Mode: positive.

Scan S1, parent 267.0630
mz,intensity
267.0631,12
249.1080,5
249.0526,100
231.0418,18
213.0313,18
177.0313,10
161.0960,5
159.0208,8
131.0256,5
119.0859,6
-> Neutral losses: H2O to 249.0526, 2 H2O to 231.0418, 3 H2O to 213.0313. Candidate ion formulas, none certain: C9H16O7P+ (score 0.74, explains 59%); C14H12NaO4+ (score 0.16, explains 52%). Top candidate: [M+H]+ of C9H15O7P. Assuming C9H16O7P+: fragments: 249.0526 C9H14O6P+, 231.0418 C9H12O5P+, 213.0313 C9H10O4P+, 177.0313 C6H10O4P+, 159.0208 C6H8O3P+, 119.0859 C9H11+. Retention time: 0.9 min.

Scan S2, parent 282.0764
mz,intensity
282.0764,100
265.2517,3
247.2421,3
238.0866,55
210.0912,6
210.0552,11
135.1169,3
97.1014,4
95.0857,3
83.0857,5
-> Ion C16H12NO4+, likely [M+H]+ of C16H11NO4; structure open. Estimated probability 0.82. Retention time: 1.6 min.
Peak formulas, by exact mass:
- 282.0764: C16H12NO4+ precursor
- 238.0866: C15H12NO2+ (loss of CO2)
- 210.0912: C14H12NO+ (loss of C2O3)
- 210.0552: C13H8NO2+ (loss of C3H4O2)

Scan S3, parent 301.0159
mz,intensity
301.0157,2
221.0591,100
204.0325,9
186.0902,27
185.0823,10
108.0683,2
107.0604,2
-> Neutral losses: SO3 to 221.0591. Candidate ion formulas, none certain: C10H10ClN4O3S+ (score 0.43, explains 96%). Retention time: 2.3 min.

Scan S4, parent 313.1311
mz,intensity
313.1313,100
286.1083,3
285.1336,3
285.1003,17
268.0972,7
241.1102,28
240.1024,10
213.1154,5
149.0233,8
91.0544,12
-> Neutral losses: C2H4 to 285.1003. Fragments with one fitting formula: 91.0544 C7H7+. Retention time: 4.2 min.

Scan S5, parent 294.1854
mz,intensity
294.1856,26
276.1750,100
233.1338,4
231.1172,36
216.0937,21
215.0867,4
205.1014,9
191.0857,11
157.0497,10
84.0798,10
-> [M+H]+ of C20H23NO, probably E-10-Hydroxyamitriptyline, CN(C)CCC=C1c2ccccc2CC(O)c2ccccc21. Class: Dibenzocycloheptenes. Estimated probability 0.74. Retention time: 5.3 min.
Candidates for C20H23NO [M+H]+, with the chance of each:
- E-10-Hydroxyamitriptyline, CN(C)CCC=C1c2ccccc2CC(O)c2ccccc21: 0.74
- CN(C)CCCC1(O)C=c2ccccc2=Cc2ccccc21: 0.04
- CN(C)CCCC1(O)c2ccccc2C=Cc2ccccc21: 0.04
- none of these: 0.18
Peak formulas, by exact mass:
- 294.1856: C20H24NO+ precursor
- 276.1750: C20H22N+ (loss of H2O)
- 231.1172: C18H15+ (loss of C2H9NO)
- 216.0937: C17H12+•
- 205.1014: C16H13+ (loss of C4H11NO)
- 191.0857: C15H11+ (loss of C5H13NO)

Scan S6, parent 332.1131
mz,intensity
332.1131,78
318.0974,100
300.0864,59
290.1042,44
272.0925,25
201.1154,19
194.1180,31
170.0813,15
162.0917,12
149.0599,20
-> Tentative composition C17H18NO6+. Estimated probability 0.60. Retention time: 5.4 min.
Peak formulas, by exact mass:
- 332.1131: C17H18NO6+ precursor
- 318.0974: C16H16NO6+ (loss of CH2)
- 300.0864: C16H14NO5+ (loss of CH4O)
- 272.0925: C15H14NO4+ (loss of C2H4O2)
- 201.1154: C13H15NO+•
- 170.0813: C8H12NO3+ (loss of C9H6O3)
- 162.0917: C10H12NO+ (loss of C7H6O5)
- 149.0599: C9H9O2+ (loss of C8H9NO4)

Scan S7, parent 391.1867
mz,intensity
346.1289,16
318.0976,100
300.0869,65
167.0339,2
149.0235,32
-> Neutral losses: C2H7N to 346.1289. Candidate ion formulas, none certain: C20H27N2O6+ (score 0.39, explains 73%). Retention time: 6.2 min.

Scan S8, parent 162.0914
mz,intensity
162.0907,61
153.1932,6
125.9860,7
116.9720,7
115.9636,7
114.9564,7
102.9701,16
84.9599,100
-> The ion is C10H12NO+. This scan alone may not settle the call. Retention time: 6.3 min.

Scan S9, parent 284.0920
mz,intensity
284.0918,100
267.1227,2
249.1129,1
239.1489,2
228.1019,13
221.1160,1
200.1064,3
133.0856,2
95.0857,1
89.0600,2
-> Candidate ion formulas, none certain: C16H14NO4+ (score 0.85, explains 48%). Top candidate: [M+H]+ of C16H13NO4. Assuming C16H14NO4+: fragments: 228.1019 C14H14NO2+, 200.1064 C13H14NO+. Retention time: 6.9 min.

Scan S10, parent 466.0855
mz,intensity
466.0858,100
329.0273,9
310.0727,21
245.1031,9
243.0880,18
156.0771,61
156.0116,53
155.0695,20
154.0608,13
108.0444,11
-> [M+H]+ of C18H19N5O6S2; best candidate, uncertain: COc1cc(NS(=O)(=O)c2ccc(NS(=O)(=O)c3ccc(N)cc3)cc2)nc(OC)n1. Class: Benzene and substituted derivatives. Estimated probability 0.63. Retention time: 7.5 min.
Candidates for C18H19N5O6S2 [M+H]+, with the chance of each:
- COc1cc(NS(=O)(=O)c2ccc(NS(=O)(=O)c3ccc(N)cc3)cc2)nc(OC)n1: 0.63
- COc1ncnc(NS(=O)(=O)c2ccc(NS(=O)(=O)c3ccc(N)cc3)cc2)c1OC: 0.08
- none of these: 0.29
Peak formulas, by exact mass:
- 466.0858: C18H20N5O6S2+ precursor
- 329.0273: C12H13N2O5S2+ (loss of C6H7N3O)
- 310.0727: C12H14N4O4S+•
- 156.0771: C6H10N3O2+
- 156.0116: C6H6NO2S+
- 155.0695: C8H11O3+
- 154.0608: C6H8N3O2+
- 108.0444: C6H6NO+

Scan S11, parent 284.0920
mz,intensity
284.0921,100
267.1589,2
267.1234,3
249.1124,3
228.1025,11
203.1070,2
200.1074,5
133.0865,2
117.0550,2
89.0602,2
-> Tentative composition C16H14NO4+. Retention time: 7.6 min.

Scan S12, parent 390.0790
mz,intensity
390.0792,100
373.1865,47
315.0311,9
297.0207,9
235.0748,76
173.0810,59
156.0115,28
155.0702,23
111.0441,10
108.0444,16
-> Fragments with one fitting formula: 173.0810 C8H13O4+, 155.0702 C8H11O3+, 111.0441 C6H7O2+, 108.0444 C6H6NO+. Retention time: 9.5 min.

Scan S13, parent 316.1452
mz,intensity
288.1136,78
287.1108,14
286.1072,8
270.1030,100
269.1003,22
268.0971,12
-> Neutral losses: C2H4 to 288.1136, C2H6O to 270.1030. Candidate ion formulas, none certain: C20H18N3O+ (score 0.19, explains 46%). Retention time: 10.0 min.

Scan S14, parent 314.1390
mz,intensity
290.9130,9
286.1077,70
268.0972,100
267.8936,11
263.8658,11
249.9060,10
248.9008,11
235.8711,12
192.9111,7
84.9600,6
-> [M+H]+ of C18H19NO4; best candidate, uncertain: Coumarin 314, CCOC(=O)c1cc2cc3c4c(c2oc1=O)CCCN4CCC3. Class: Coumarins and derivatives. Estimated probability 0.65. Retention time: 13.2 min.
Candidates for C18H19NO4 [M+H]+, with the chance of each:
- Coumarin 314, CCOC(=O)c1cc2cc3c4c(c2oc1=O)CCCN4CCC3: 0.65
- none of these: 0.35
Peak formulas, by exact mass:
- 286.1077: C16H16NO4+ (loss of C2H4)
- 268.0972: C16H14NO3+ (loss of C2H6O)

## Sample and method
MS platform: Q Exactive
Study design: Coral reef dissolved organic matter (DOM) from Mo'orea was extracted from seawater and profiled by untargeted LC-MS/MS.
Run type: pooled QC
Method: Q Exactive LC-MS/MS, PPL extract
Project: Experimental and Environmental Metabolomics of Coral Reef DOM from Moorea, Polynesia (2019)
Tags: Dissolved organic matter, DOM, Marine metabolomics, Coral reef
